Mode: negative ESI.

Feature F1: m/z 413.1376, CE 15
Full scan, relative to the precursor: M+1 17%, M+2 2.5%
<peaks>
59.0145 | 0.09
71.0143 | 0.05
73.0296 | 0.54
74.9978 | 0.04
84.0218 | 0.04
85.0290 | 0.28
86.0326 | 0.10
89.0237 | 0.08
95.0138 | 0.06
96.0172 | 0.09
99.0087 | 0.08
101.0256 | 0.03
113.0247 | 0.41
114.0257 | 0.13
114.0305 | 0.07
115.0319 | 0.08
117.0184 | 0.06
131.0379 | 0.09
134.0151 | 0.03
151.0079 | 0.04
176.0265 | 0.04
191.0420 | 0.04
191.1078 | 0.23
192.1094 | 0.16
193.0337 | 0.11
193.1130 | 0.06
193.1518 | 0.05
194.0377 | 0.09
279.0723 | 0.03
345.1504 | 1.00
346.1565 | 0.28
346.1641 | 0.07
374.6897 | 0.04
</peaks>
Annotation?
Not annotated. RT = 276 s

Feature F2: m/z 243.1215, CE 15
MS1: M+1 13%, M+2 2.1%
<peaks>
86.9756 | 0.14
109.0632 | 0.06
130.9682 | 0.06
131.9695 | 0.07
139.1130 | 0.28 "C9H15O- (loss of C3H4O4)"
141.0682 | 0.09
155.1083 | 0.15 "C9H15O2- (loss of C3H4O3)"
156.1064 | 0.05
163.1116 | 0.08 "C11H15O- (loss of CH4O4)"
165.0534 | 0.07
168.9090 | 0.07
173.0498 | 0.06
175.0372 | 0.63
176.9574 | 0.13
179.0700 | 0.11 "C10H11O3- (loss of C2H8O2)"
181.1228 | 0.05 "C11H17O2- (loss of CH2O3)"
183.1022 | 1.00 "C10H15O3- (loss of C2H4O2)"
193.0443 | 0.12
201.0306 | 0.05
207.8563 | 0.17
208.8633 | 0.08
215.0330 | 0.14
217.0829 | 0.08
</peaks>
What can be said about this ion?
Best ion formula, uncertain: C12H19O5-. This scan alone may not settle the call. (p = 0.79). RT = 296 s

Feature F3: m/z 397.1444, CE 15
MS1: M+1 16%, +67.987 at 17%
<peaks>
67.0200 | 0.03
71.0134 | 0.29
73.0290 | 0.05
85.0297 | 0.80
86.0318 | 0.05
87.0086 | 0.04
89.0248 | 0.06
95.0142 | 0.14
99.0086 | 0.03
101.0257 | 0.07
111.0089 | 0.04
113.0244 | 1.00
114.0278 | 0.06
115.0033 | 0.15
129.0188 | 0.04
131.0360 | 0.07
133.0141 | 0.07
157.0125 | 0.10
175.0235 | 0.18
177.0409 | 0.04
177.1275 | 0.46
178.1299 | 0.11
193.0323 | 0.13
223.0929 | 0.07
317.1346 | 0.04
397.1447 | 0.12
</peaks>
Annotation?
Candidate ion formulas, none certain: C18H25N2O6S- (score 0.24, explains 90%). RT = 233 s

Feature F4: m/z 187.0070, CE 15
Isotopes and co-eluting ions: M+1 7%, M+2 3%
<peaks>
107.0504 | 1.00 "C7H7O- (*Oc1ccc(C)cc1)"
108.0542 | 0.12
187.0073 | 0.11 "C7H7O4S- (precursor)"
</peaks>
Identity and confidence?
Likely p-Cresol sulfate, Cc1ccc(OS(=O)(=O)O)cc1 (C7H8O4S, [M-H]-). Class: Organic sulfuric acids and derivatives. (p = 0.72). RT = 180 s.
Possible structures for C7H8O4S [M-H]- (probability): 72% p-Cresol sulfate, Cc1ccc(OS(=O)(=O)O)cc1; 5% o-cresol sulfate, Cc1ccccc1OS(=O)(=O)O; 23% other

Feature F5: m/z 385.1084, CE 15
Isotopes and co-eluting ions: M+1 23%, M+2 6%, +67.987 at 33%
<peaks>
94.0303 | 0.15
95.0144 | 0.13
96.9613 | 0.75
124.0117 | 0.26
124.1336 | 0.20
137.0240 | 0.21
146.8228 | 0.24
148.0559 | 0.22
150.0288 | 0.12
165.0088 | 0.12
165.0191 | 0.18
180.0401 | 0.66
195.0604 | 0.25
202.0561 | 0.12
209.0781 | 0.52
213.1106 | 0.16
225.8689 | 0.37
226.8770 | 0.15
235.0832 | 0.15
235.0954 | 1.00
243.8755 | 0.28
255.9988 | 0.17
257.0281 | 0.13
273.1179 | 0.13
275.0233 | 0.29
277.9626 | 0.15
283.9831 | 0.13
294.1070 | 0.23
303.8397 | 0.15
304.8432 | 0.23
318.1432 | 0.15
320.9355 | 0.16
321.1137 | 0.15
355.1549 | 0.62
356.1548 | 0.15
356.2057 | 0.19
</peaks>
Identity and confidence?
Precursor loses C6H8O6 to 209.0781. Candidate ion formulas, none certain: C16H21N2O7S- (score 0.12, explains 60%). RT = 263 s

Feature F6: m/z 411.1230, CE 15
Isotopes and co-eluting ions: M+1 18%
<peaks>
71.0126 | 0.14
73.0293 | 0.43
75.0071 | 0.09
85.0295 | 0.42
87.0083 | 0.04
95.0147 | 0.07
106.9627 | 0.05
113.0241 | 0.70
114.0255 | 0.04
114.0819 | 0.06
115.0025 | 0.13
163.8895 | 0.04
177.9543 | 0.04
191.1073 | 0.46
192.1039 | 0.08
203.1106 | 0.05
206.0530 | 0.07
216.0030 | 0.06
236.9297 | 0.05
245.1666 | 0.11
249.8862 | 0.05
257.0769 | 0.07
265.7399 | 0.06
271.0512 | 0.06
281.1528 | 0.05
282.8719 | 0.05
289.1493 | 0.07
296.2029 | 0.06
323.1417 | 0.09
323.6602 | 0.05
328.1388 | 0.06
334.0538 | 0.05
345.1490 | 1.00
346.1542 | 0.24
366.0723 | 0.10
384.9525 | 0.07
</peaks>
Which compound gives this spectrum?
Unassigned. RT = 286 s

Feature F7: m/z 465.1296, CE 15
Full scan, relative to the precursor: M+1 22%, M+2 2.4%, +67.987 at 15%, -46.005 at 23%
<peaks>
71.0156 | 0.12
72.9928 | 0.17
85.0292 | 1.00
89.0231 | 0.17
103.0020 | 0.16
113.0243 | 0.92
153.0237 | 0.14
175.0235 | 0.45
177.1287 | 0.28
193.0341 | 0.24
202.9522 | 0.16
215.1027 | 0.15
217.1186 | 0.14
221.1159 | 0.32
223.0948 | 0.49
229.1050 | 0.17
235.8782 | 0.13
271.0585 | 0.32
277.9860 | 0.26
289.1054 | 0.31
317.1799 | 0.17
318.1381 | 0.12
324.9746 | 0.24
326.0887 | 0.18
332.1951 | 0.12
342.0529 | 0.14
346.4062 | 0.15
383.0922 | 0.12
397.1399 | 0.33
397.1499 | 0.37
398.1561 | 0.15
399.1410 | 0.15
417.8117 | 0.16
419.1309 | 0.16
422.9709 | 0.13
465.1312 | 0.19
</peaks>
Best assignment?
No annotation. RT = 243 s

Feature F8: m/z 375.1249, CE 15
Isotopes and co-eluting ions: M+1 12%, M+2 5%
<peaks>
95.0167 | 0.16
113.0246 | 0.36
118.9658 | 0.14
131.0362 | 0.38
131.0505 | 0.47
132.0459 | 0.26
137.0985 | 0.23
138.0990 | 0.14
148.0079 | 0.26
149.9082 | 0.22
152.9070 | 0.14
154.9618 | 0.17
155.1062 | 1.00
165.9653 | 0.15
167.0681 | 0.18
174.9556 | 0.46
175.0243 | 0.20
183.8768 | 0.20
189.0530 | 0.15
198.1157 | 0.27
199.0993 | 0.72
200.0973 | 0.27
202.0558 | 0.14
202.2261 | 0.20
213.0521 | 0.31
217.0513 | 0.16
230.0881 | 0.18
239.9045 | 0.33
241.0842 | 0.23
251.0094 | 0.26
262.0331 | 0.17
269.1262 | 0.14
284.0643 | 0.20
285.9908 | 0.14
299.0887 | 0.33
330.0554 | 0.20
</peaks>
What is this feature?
Precursor loses C3H9NO2 to 284.0643. RT = 197 s

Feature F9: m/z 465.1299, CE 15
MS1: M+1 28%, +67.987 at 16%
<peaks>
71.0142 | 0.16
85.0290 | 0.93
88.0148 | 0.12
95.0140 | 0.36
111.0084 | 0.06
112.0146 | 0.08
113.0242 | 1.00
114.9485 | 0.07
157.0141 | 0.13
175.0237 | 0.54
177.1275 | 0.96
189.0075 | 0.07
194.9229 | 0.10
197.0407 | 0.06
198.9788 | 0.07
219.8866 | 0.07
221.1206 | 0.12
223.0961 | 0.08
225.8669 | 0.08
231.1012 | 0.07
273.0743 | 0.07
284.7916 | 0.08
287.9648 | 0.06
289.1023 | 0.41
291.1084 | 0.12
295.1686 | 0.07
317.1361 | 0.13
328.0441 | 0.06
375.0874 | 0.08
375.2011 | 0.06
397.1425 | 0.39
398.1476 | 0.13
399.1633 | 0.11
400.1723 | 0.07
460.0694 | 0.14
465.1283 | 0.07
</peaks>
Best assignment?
Unknown. RT = 226 s

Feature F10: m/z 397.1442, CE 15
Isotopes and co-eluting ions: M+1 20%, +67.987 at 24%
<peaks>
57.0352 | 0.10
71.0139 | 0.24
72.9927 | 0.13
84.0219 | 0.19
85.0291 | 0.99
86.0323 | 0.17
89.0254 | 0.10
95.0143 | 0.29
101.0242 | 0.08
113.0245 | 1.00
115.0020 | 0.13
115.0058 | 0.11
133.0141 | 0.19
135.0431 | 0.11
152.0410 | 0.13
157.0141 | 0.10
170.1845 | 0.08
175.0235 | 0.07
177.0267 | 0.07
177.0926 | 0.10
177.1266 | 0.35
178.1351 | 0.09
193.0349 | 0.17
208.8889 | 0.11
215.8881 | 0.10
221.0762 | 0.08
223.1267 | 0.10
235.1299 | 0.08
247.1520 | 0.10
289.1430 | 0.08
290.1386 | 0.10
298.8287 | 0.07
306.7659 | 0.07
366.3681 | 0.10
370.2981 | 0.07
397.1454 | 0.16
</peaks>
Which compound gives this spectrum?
No confident match or formula. RT = 225 s

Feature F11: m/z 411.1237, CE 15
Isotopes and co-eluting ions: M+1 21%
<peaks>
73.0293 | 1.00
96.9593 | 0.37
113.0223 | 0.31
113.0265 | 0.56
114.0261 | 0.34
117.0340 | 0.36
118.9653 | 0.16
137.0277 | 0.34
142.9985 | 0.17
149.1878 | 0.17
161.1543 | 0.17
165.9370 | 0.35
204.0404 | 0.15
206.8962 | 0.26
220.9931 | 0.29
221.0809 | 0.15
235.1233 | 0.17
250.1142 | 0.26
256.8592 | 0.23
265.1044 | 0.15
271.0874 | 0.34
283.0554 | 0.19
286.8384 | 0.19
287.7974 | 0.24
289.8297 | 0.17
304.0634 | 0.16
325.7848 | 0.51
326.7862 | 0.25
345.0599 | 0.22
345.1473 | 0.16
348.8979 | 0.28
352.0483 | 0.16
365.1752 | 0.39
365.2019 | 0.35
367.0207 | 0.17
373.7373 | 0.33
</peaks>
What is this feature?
Precursor loses C3H9N to 352.0483. RT = 302 s

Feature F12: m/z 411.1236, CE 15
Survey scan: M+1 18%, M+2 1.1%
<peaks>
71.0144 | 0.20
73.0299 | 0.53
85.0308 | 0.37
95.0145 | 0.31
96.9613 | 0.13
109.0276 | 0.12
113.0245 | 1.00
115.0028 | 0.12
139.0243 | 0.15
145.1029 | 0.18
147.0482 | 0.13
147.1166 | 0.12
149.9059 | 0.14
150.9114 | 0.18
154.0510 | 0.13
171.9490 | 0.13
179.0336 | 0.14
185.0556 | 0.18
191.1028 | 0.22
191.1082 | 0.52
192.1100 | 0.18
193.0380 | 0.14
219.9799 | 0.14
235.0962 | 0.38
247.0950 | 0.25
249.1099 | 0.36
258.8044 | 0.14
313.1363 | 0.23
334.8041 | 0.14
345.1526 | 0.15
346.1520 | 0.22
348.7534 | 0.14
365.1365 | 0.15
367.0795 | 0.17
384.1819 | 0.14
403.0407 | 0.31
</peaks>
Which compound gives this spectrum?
Candidate ion formulas, none certain: C18H23N2O7S- (score 0.17, explains 83%); C14H23N2O12- (score 0.08, explains 75%). RT = 267 s

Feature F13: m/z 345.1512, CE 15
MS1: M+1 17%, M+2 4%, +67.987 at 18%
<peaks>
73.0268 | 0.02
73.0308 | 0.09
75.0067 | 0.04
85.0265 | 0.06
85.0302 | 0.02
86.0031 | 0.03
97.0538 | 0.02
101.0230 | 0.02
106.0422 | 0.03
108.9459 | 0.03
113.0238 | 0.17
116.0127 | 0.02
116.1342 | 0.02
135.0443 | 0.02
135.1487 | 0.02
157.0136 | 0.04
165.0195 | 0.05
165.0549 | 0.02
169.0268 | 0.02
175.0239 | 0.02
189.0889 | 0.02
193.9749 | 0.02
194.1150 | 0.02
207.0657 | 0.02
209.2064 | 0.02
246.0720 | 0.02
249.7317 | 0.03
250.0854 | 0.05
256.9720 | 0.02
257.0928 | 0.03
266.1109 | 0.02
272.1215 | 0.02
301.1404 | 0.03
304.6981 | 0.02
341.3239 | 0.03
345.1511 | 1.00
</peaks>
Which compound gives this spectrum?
No confident match or formula. RT = 306 s

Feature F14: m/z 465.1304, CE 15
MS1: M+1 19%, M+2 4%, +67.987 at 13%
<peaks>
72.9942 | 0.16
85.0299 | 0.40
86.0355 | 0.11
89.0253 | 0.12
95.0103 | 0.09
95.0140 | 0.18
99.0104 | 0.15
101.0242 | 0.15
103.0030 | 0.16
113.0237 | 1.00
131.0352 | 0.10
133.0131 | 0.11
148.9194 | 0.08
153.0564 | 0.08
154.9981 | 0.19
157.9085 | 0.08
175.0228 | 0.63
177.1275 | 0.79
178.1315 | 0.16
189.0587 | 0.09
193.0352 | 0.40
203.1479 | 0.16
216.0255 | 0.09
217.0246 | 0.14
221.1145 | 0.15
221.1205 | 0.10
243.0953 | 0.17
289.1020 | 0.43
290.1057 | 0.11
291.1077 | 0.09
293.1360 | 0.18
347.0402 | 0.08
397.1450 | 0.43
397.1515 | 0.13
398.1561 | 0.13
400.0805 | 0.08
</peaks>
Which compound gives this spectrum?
Unassigned. RT = 251 s

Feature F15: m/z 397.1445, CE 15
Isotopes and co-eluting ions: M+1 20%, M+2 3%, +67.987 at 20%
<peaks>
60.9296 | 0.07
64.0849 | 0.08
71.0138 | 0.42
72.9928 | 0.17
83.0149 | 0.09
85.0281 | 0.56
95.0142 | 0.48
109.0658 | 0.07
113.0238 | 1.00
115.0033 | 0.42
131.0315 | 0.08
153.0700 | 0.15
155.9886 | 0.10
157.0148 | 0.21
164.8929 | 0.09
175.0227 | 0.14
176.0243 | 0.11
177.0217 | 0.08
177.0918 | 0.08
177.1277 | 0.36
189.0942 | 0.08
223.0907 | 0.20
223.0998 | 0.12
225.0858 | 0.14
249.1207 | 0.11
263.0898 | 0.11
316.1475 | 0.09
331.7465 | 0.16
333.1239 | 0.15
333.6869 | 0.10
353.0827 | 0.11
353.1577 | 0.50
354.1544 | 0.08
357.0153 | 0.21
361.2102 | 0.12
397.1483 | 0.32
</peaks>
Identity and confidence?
Precursor loses CO2 to 353.1577. RT = 242 s

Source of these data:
MS platform: Waters SYNAPT G2-S
